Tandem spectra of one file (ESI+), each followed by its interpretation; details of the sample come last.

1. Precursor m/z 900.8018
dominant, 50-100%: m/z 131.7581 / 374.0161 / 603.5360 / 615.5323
Ion formula probably C57H106NO6+. RT = 1356 s CE 30.

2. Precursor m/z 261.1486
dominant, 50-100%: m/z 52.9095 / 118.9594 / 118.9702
Ion formula probably C16H21O3+. Another ion of the same compound would help confirm this. Much of the strong signal is not assigned to this ion. The spectrum may be mixed. RT = 1356 s CE 30.

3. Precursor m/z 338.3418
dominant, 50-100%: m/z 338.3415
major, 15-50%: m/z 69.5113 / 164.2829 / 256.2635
Composition C22H44NO+; not identified further. A better scan would help confirm this. RT = 1357 s CE 30.

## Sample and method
Source: Caenorhabditis elegans
Mass spectrometer: Thermo Orbitrap ID-X Tribrid
Run details: genotype: wild type; material: whole worms (day 1 adults); medium: NGM plates with OP50, 51 mM NaCl; time: day 1 adult; method: positive mode lipidomics, C18; chromatography: Reversed phase; Thermo Accucore Vanquish C18+ UHPLC (100 x 2.1mm, 1.5um)
Project: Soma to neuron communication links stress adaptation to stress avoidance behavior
